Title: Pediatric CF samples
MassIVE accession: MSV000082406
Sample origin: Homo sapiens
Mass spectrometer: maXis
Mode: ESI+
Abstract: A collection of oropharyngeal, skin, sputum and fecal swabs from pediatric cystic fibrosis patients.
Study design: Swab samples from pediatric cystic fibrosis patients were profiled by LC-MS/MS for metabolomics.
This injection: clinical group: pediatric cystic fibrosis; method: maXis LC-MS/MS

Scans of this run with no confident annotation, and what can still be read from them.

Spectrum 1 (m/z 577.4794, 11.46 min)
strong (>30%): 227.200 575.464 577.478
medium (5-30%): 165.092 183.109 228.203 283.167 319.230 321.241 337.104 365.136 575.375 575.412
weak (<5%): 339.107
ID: Best ion formula, uncertain: C36H65O5+. This scan alone may not settle the call. Confidence 0.65.
Annotated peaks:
  227.200 C14H27O2+
  283.167 C19H23O2+
  321.241 C20H33O3+
  577.478 C36H65O5+ (precursor)

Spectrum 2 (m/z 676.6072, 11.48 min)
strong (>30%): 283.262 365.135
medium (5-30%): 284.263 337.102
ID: Likely CCCCCCCCCCCCCCCC(=O)OCCOCCOCCOCCOCCOCCCCCCCCCCCCC or a close isomer (C39H78O7, [M+NH4]+). Confidence 0.72.
Annotated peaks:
  283.262 C18H35O2+
Ranked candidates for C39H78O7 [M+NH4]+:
  CCCCCCCCCCCCCCCC(=O)OCCOCCOCCOCCOCCOCCCCCCCCCCCCC (72%)
  something else (28%)

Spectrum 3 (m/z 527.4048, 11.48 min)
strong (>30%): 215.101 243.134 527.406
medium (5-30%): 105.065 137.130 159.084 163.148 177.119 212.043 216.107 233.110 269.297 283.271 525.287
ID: Best ion formula, uncertain: C32H56NaO4+. This ion alone may not settle the call.

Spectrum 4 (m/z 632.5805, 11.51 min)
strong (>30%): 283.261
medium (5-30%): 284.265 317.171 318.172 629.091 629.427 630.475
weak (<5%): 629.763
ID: Best ion formula, uncertain: C37H78NO6+.

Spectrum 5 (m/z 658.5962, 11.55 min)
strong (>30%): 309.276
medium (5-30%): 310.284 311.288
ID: Best ion formula, uncertain: C39H80NO6+. Confidence 0.59.
Annotated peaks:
  309.276 C20H37O2+
Ranked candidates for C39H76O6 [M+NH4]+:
  CCCCCCCCC=CCCCCCCCC(=O)OCCOCCOCCOCCOCCCCCCCCCCCCC (in silico) (15%)
  something else (85%)

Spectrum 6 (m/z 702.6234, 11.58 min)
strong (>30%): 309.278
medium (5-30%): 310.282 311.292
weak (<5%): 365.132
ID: Best ion formula, uncertain: C41H84NO7+. Confidence 0.55.
Annotated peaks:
  309.278 C20H37O2+

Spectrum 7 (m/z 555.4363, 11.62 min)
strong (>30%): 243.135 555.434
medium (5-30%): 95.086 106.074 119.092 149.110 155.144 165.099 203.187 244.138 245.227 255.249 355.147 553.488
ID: Best ion formula, uncertain: C34H60NaO4+. Confidence 0.58.
Annotated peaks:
  243.135 C14H20NaO2+
  555.434 C34H60NaO4+ (precursor)

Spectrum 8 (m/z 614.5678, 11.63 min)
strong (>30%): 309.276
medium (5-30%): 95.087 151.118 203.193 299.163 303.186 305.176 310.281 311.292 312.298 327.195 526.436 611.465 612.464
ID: Best ion formula, uncertain: C37H76NO5+. This scan alone may not settle the call.

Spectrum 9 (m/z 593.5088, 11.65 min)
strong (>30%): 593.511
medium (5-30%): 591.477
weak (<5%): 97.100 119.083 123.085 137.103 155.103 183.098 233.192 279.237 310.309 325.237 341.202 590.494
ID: Best ion formula, uncertain: C35H70NaO5+. This ion alone may not settle the call.

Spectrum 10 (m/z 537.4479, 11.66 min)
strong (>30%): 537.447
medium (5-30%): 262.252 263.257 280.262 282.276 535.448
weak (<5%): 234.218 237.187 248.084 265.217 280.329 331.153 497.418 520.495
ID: Best ion formula, uncertain: C31H62NaO5+. This ion alone may not settle the call.

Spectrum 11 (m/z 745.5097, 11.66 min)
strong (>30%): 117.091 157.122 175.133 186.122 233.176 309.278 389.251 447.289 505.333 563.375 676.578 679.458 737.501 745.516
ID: By mass alone: 157.122 C9H17O2+, 117.091 C6H13O2+. No confident formula. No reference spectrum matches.

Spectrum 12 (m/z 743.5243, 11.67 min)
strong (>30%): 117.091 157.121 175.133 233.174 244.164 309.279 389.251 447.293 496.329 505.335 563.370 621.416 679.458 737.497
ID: By mass alone: 117.091 C6H13O2+. No confident formula. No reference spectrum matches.

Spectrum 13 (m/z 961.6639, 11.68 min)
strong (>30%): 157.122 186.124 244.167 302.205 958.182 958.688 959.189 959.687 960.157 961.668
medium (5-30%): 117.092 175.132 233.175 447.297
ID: By mass alone: 157.122 C9H17O2+. No confident formula. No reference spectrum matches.

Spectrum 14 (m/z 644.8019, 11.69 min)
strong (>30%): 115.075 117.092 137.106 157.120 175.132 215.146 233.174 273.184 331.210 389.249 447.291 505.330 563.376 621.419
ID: By mass alone: 137.106 C8H13N2+, 115.075 C6H11O2+. No confident formula. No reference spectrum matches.

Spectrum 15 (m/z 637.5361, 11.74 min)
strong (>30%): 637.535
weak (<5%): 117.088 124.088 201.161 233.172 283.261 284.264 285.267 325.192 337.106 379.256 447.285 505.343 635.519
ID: Best ion formula, uncertain: C37H74NaO6+. This ion alone may not settle the call.

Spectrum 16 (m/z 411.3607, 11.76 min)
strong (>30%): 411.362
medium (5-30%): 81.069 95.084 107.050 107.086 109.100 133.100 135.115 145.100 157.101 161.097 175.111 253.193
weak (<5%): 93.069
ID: Ion formula C29H47O+; adduct and structure open. This scan alone may not settle the call.

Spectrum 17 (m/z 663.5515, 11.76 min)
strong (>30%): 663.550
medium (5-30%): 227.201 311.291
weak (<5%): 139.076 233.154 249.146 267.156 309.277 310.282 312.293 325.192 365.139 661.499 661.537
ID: Best ion formula, uncertain: C41H75O6+. This scan alone may not settle the call.

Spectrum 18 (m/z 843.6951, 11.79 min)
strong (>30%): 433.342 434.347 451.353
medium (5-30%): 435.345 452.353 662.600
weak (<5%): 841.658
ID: Best ion formula, uncertain: C58H92NaO2+. Confidence 0.85.
Annotated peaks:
  433.342 C29H46NaO+
  451.353 C29H48NaO2+

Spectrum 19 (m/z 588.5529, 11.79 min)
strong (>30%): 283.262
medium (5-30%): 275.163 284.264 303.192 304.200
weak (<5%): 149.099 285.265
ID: C35H74NO5+; most likely C35H70O5 as [M+NH4]+. No structure assigned. Confidence 0.85.
Annotated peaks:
  283.262 C18H35O2+
Ranked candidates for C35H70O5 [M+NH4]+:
  2-[2-(2-tridecoxyethoxy)ethoxy]ethyl hexadecanoate, CCCCCCCCCCCCCCCC(=O)OCCOCCOCCOCCCCCCCCCCCCC (52%)
  something else (48%)

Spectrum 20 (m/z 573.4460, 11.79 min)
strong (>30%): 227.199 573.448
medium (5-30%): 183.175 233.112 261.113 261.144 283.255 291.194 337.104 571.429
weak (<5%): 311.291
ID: Formula candidates: C31H61N2O7+, score 0.26. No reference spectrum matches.

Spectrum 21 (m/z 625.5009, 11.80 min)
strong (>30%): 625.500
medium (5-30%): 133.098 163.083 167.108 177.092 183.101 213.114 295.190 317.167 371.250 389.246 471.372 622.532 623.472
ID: Best ion formula, uncertain: C35H70NaO7+. This ion alone may not settle the call.

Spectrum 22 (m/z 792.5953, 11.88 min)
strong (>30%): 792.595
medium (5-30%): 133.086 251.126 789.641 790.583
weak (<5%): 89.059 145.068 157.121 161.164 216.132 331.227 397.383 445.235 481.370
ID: Ion formula C44H83NNaO9+; adduct and structure open. This ion alone may not settle the call.

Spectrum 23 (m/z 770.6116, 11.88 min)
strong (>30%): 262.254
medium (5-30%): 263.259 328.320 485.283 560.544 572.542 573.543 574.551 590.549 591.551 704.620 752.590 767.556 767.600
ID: Ion formula C44H84NO9+; adduct and structure open. This scan alone may not settle the call.

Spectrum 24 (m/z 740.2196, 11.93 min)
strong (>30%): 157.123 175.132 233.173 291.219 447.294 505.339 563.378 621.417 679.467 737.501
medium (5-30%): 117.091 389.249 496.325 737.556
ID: By mass alone: 117.091 C6H13O2+. No confident formula. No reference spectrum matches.

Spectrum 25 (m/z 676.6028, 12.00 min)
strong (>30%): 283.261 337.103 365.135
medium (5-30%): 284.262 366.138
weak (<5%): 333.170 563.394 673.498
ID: Best ion formula, uncertain: C39H82NO7+.

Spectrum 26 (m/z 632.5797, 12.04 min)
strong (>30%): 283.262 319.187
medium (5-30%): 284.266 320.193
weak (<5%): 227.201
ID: Tentatively CCCCCCCCCCCCCCCC(=O)OCCOCCOCCOCCOCCCCCCCCCCCCC or a related isomer (C37H74O6, [M+NH4]+). Likely class: Fatty Acyls. Confidence 0.52.
Annotated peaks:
  283.262 C18H35O2+
Ranked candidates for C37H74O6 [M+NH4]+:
  CCCCCCCCCCCCCCCC(=O)OCCOCCOCCOCCOCCCCCCCCCCCCC (39%)
  something else (61%)

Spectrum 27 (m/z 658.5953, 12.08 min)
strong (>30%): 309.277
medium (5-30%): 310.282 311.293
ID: Best ion formula, uncertain: C39H80NO6+. Confidence 0.59.
Annotated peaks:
  309.277 C20H37O2+
  311.293 C20H39O2+
Ranked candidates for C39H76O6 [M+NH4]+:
  CCCCCCCCC=CCCCCCCCC(=O)OCCOCCOCCOCCOCCCCCCCCCCCCC (in silico) (15%)
  something else (85%)

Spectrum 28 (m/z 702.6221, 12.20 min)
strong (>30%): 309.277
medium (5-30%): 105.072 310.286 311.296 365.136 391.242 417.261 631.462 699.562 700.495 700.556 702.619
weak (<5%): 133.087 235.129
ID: Formula candidates: C41H84NO7+, score 0.09. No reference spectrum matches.

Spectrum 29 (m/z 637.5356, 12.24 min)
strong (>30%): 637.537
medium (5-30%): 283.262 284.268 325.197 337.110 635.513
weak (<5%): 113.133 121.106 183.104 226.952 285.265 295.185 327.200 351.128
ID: Best ion formula, uncertain: C39H73O6+. This scan alone may not settle the call.
